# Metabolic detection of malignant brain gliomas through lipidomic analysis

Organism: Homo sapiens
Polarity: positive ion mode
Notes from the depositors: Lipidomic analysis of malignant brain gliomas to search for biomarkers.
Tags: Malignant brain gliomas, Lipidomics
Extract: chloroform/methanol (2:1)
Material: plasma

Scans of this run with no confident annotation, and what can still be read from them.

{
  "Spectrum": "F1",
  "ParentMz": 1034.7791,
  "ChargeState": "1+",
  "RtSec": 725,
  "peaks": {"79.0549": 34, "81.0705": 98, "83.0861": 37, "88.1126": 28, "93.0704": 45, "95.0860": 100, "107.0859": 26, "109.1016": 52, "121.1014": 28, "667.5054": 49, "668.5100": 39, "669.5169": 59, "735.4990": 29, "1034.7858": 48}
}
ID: Fragments with one fitting formula: 121.1014 C9H13+, 109.1016 C8H13+, 107.0859 C8H11+, 95.0860 C7H11+, 93.0704 C7H9+, 88.1126 C5H14N+, 83.0861 C6H11+, 81.0705 C6H9+, 79.0549 C6H7+. No confident formula. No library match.

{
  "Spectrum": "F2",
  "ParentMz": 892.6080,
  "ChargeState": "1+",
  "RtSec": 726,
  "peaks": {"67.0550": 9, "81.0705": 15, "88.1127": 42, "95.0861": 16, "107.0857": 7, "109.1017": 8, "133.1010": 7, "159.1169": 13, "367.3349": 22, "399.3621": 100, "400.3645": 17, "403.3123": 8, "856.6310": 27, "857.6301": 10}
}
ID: Precursor loses HCl to 856.6310. Fragments with one fitting formula: 159.1169 C12H15+, 109.1017 C8H13+, 107.0857 C8H11+, 95.0861 C7H11+, 88.1127 C5H14N+, 81.0705 C6H9+, 67.0550 C5H7+. No confident formula. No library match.

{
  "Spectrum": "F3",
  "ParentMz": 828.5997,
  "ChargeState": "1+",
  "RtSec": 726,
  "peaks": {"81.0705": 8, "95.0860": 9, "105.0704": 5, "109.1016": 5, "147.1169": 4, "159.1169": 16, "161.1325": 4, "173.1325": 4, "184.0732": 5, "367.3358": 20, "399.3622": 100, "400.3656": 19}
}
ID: Fragments with one fitting formula: 159.1169 C12H15+, 105.0704 C8H9+, 95.0860 C7H11+, 81.0705 C6H9+. No confident formula. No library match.

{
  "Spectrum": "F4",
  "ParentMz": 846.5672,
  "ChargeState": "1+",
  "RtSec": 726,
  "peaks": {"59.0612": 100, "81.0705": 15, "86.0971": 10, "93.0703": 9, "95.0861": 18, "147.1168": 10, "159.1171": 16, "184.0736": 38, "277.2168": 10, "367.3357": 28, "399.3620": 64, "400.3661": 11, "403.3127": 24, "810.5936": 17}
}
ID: Precursor loses HCl to 810.5936. Fragments with one fitting formula: 159.1171 C12H15+, 147.1168 C11H15+, 95.0861 C7H11+, 93.0703 C7H9+, 86.0971 C5H12N+, 81.0705 C6H9+, 59.0612 C2H7N2+. No confident formula. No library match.

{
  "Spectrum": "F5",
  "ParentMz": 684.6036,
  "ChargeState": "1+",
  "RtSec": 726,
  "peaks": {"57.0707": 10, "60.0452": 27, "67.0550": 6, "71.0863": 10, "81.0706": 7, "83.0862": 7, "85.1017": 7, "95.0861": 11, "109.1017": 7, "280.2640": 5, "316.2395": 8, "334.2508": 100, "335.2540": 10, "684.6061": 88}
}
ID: Fragments with one fitting formula: 109.1017 C8H13+, 95.0861 C7H11+, 85.1017 C6H13+, 83.0862 C6H11+, 81.0706 C6H9+, 71.0863 C5H11+, 67.0550 C5H7+, 60.0452 C2H6NO+, 57.0707 C4H9+. No confident formula. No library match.

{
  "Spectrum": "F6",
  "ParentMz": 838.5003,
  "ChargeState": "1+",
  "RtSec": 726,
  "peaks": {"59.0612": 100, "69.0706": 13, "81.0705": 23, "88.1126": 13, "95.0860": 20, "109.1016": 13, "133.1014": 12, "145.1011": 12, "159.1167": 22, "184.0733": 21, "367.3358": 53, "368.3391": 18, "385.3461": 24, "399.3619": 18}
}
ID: Fragments with one fitting formula: 145.1011 C11H13+, 133.1014 C10H13+, 109.1016 C8H13+, 95.0860 C7H11+, 88.1126 C5H14N+, 81.0705 C6H9+, 69.0706 C5H9+, 59.0612 C2H7N2+. No confident formula. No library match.

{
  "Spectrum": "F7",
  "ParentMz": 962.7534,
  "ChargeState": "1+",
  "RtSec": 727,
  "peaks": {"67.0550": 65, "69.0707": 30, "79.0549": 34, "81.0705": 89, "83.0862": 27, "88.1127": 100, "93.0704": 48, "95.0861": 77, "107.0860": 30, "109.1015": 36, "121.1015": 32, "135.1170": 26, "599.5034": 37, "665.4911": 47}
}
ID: Fragments with one fitting formula: 135.1170 C10H15+, 121.1015 C9H13+, 109.1015 C8H13+, 107.0860 C8H11+, 95.0861 C7H11+, 93.0704 C7H9+, 88.1127 C5H14N+, 83.0862 C6H11+, 81.0705 C6H9+, 79.0549 C6H7+, 69.0707 C5H9+, 67.0550 C5H7+. No confident formula. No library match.

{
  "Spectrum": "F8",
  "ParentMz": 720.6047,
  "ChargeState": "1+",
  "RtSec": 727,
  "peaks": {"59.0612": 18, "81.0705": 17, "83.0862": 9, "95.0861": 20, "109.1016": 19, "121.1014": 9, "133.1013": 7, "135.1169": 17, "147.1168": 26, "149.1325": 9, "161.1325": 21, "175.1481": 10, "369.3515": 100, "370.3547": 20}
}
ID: Fragments with one fitting formula: 161.1325 C12H17+, 149.1325 C11H17+, 147.1168 C11H15+, 135.1169 C10H15+, 133.1013 C10H13+, 121.1014 C9H13+, 109.1016 C8H13+, 95.0861 C7H11+, 83.0862 C6H11+, 81.0705 C6H9+, 59.0612 C2H7N2+. No confident formula. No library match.

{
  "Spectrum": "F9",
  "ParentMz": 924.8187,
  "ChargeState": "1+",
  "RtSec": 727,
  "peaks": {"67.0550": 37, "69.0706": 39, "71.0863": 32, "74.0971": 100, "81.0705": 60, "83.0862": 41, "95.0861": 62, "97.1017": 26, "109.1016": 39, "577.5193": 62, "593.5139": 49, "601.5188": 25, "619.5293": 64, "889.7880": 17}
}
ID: Precursor loses H2O + NH3 to 889.7880. Fragments with one fitting formula: 109.1016 C8H13+, 97.1017 C7H13+, 95.0861 C7H11+, 83.0862 C6H11+, 81.0705 C6H9+, 74.0971 C4H12N+, 71.0863 C5H11+, 69.0706 C5H9+, 67.0550 C5H7+. No confident formula. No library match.

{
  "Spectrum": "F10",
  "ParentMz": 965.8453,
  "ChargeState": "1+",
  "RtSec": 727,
  "peaks": {"67.0549": [60, "C5H7+"], "69.0705": [38, "C5H9+"], "79.0549": [41, "C6H7+"], "81.0705": [100, "C6H9+"], "83.0860": [28, "C6H11+"], "88.1127": [58, "C5H14N+"], "93.0704": [44, "C7H9+"], "95.0860": [83, "C7H11+"], "97.1017": [25, "C7H13+"], "107.0860": [36, "C8H11+"], "109.1016": [44, "C8H13+"], "116.1439": [42, "C7H18N+"], "121.1014": [36, "C9H13+"], "367.3354": 25}
}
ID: Tentative composition C58H113N2O8+. This ion alone may not settle the call.

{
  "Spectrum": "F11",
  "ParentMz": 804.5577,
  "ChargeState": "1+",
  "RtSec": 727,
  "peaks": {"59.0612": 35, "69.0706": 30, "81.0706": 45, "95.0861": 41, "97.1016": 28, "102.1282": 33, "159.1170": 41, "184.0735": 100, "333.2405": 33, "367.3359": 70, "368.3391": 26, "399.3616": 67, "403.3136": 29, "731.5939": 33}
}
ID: Fragments with one fitting formula: 159.1170 C12H15+, 102.1282 C6H16N+, 97.1016 C7H13+, 95.0861 C7H11+, 81.0706 C6H9+, 69.0706 C5H9+, 59.0612 C2H7N2+. No confident formula. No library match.

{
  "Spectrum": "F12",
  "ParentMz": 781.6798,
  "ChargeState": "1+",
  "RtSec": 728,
  "peaks": {"59.0612": [100, "C2H7N2+"], "88.1126": [16, "C5H14N+"], "184.0731": 5, "367.3361": [10, "C27H43+"], "399.3617": 6}
}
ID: Tentative composition C50H89N2O4+. This ion alone may not settle the call.

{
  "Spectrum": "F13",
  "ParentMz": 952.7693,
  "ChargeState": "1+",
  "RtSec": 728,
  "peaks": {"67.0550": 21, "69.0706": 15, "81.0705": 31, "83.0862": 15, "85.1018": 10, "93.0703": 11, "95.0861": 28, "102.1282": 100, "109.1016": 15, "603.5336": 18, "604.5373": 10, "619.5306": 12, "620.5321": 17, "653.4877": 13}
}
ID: Fragments with one fitting formula: 109.1016 C8H13+, 102.1282 C6H16N+, 95.0861 C7H11+, 93.0703 C7H9+, 85.1018 C6H13+, 83.0862 C6H11+, 81.0705 C6H9+, 69.0706 C5H9+, 67.0550 C5H7+. No confident formula. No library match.

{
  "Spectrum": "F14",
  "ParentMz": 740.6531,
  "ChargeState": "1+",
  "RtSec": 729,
  "peaks": {"59.0612": 16, "81.0705": [22, "C6H9+"], "95.0860": [22, "C7H11+"], "107.0860": [10, "C8H11+"], "109.1016": [20, "C8H13+"], "123.1170": [10, "C9H15+"], "135.1170": [18, "C10H15+"], "147.1168": [28, "C11H15+"], "149.1325": [11, "C11H17+"], "161.1325": [25, "C12H17+"], "175.1481": [10, "C13H19+"], "367.3362": [11, "C27H43+"], "369.3514": [100, "C27H45+"], "370.3549": 17}
}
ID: Ion C48H86NO4+, likely [M+NH4]+ of C48H82O4; structure open.

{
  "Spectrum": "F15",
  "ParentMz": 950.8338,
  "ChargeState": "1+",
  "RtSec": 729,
  "peaks": {"67.0550": [12, "C5H7+"], "69.0706": [11, "C5H9+"], "81.0705": [20, "C6H9+"], "83.0862": [12, "C6H11+"], "85.1018": [8, "C6H13+"], "95.0861": [17, "C7H11+"], "97.1016": [8, "C7H13+"], "102.1282": 100, "103.1314": 7, "109.1016": [9, "C8H13+"], "121.1015": [6, "C9H13+"], "601.5190": 9, "603.5339": [16, "C39H71O4+"], "619.5295": [24, "C39H71O5+"]}
}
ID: Tentative composition C58H112NO8+.

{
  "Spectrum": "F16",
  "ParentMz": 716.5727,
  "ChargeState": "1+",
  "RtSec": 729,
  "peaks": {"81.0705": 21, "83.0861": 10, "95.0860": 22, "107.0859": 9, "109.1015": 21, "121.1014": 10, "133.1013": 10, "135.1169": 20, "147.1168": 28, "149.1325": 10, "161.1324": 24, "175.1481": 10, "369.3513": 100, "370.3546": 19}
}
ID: Fragments with one fitting formula: 149.1325 C11H17+, 147.1168 C11H15+, 135.1169 C10H15+, 133.1013 C10H13+, 121.1014 C9H13+, 109.1015 C8H13+, 107.0859 C8H11+, 95.0860 C7H11+, 83.0861 C6H11+, 81.0705 C6H9+. No confident formula. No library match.

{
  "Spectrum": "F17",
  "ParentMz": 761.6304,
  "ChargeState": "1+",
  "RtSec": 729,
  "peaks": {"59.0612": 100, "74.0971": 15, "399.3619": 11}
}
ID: Fragments with one fitting formula: 74.0971 C4H12N+, 59.0612 C2H7N2+. No confident formula. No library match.

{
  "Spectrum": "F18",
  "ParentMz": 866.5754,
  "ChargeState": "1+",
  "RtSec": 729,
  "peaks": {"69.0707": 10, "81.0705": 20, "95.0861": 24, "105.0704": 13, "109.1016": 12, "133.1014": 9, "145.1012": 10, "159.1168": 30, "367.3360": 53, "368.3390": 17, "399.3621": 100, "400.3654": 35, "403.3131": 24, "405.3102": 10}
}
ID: Fragments with one fitting formula: 159.1168 C12H15+, 145.1012 C11H13+, 133.1014 C10H13+, 109.1016 C8H13+, 105.0704 C8H9+, 95.0861 C7H11+, 81.0705 C6H9+, 69.0707 C5H9+. No confident formula. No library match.

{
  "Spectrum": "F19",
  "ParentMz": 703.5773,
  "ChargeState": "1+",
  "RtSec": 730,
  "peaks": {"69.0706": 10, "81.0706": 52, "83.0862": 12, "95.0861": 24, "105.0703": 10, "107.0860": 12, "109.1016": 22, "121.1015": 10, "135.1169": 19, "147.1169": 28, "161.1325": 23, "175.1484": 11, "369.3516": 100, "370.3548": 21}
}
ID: Fragments with one fitting formula: 161.1325 C12H17+, 147.1169 C11H15+, 135.1169 C10H15+, 121.1015 C9H13+, 109.1016 C8H13+, 107.0860 C8H11+, 105.0703 C8H9+, 95.0861 C7H11+, 83.0862 C6H11+, 81.0706 C6H9+, 69.0706 C5H9+. No confident formula. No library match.

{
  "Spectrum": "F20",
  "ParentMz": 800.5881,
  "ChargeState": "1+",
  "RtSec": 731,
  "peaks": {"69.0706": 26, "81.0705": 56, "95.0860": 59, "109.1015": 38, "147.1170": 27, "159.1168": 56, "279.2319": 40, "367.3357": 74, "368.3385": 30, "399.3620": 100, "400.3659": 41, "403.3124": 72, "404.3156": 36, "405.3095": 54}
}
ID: Fragments with one fitting formula: 159.1168 C12H15+, 147.1170 C11H15+, 109.1015 C8H13+, 95.0860 C7H11+, 81.0705 C6H9+, 69.0706 C5H9+. No confident formula. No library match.

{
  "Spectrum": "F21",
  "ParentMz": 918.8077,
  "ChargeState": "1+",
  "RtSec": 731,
  "peaks": {"67.0550": [67, "C5H7+"], "71.0611": 47, "79.0549": [45, "C6H7+"], "81.0705": [91, "C6H9+"], "93.0704": [51, "C7H9+"], "95.0860": [93, "C7H11+"], "107.0859": [40, "C8H11+"], "109.1016": [44, "C8H13+"], "121.1014": [48, "C9H13+"], "261.2211": [100, "C18H29O+"], "599.5035": 66, "601.5189": [63, "C39H69O4+"], "605.5500": [52, "C39H73O4+"], "883.7738": [52, "C57H103O6+ (H2O + NH3 lost)"]}
}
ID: Ion C57H108NO7+, likely [M+NH4]+ of C57H104O7; structure open. A better scan would help confirm this.

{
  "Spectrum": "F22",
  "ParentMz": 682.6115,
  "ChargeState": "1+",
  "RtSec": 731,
  "peaks": {"81.0705": [18, "C6H9+"], "83.0862": [10, "C6H11+"], "95.0861": [23, "C7H11+"], "109.1016": [22, "C8H13+"], "121.1015": [10, "C9H13+"], "123.1171": [9, "C9H15+"], "133.1014": [9, "C10H13+"], "135.1170": [19, "C10H15+"], "147.1169": [32, "C11H15+"], "149.1326": [11, "C11H17+"], "161.1325": [25, "C12H17+"], "175.1481": [13, "C13H19+"], "369.3516": [100, "C27H45+"], "370.3547": 17}
}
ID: Likely the lipid CE 18:2;O (C45H76O3, [M+NH4]+).

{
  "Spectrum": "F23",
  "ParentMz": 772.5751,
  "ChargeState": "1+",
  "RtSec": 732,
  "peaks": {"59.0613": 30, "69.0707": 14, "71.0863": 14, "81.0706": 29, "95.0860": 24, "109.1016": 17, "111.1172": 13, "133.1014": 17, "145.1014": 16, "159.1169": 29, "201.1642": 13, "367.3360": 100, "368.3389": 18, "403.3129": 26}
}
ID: Fragments with one fitting formula: 159.1169 C12H15+, 145.1014 C11H13+, 133.1014 C10H13+, 111.1172 C8H15+, 109.1016 C8H13+, 95.0860 C7H11+, 81.0706 C6H9+, 71.0863 C5H11+, 69.0707 C5H9+, 59.0613 C2H7N2+. No confident formula. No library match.

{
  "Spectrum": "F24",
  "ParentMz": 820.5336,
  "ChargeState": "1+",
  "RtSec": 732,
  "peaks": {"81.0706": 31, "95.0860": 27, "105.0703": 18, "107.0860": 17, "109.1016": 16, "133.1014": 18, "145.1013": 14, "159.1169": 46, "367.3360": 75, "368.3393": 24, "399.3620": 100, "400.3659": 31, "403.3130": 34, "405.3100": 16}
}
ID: Fragments with one fitting formula: 159.1169 C12H15+, 145.1013 C11H13+, 133.1014 C10H13+, 109.1016 C8H13+, 107.0860 C8H11+, 105.0703 C8H9+, 95.0860 C7H11+, 81.0706 C6H9+. No confident formula. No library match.

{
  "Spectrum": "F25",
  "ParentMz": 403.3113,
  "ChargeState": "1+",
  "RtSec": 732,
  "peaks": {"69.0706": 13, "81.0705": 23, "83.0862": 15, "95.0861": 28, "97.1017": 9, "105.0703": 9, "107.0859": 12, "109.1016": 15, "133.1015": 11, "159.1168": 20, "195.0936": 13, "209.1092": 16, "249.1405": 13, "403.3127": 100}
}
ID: Fragments with one fitting formula: 159.1168 C12H15+, 133.1015 C10H13+, 109.1016 C8H13+, 107.0859 C8H11+, 105.0703 C8H9+, 97.1017 C7H13+, 95.0861 C7H11+, 83.0862 C6H11+, 81.0705 C6H9+, 69.0706 C5H9+. Candidate ion formulas, none certain: C28H39N2+ (score 0.18, explains 96%). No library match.

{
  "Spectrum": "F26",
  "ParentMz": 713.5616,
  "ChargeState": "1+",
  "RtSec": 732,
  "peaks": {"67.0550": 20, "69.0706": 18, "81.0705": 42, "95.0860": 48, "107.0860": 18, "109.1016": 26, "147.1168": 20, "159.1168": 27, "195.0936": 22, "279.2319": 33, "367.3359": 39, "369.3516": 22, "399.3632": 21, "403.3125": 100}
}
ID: Fragments with one fitting formula: 159.1168 C12H15+, 147.1168 C11H15+, 109.1016 C8H13+, 107.0860 C8H11+, 95.0860 C7H11+, 81.0705 C6H9+, 69.0706 C5H9+, 67.0550 C5H7+. No confident formula. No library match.

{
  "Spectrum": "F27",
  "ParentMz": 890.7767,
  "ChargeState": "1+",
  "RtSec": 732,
  "peaks": {"67.0550": [73, "C5H7+"], "69.0706": [45, "C5H9+"], "71.0863": [47, "C5H11+"], "81.0705": [100, "C6H9+"], "83.0862": [43, "C6H11+"], "93.0705": [32, "C7H9+"], "95.0861": [96, "C7H11+"], "109.1015": [55, "C8H13+"], "121.1014": [26, "C9H13+"], "575.5040": [93, "C37H67O4+"], "577.5184": [36, "C37H69O4+"], "591.4987": [37, "C37H67O5+"], "593.5139": [34, "C37H69O5+"], "617.5139": [94, "C39H69O5+"]}
}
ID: Ion C55H104NO7+, likely [M+NH4]+ of C55H100O7; structure open.

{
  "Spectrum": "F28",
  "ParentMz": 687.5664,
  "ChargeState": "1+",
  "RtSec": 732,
  "peaks": {"81.0705": [2, "C6H9+"], "95.0861": [2, "C7H11+"], "147.1171": [3, "C11H15+"], "319.2244": [55, "C18H32NaO3+"], "320.2279": 6, "687.5685": [100, "precursor"]}
}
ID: Ion C45H76NaO3+, likely [M+Na]+ of C45H76O3; structure open. Class: Steroids and steroid derivatives.

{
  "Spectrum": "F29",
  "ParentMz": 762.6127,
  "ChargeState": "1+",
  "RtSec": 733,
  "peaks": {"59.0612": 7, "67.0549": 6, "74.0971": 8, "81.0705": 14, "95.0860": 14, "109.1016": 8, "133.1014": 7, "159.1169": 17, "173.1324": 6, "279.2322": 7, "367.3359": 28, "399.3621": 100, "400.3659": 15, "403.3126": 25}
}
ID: Fragments with one fitting formula: 159.1169 C12H15+, 133.1014 C10H13+, 109.1016 C8H13+, 95.0860 C7H11+, 81.0705 C6H9+, 74.0971 C4H12N+, 67.0549 C5H7+, 59.0612 C2H7N2+. No confident formula. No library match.
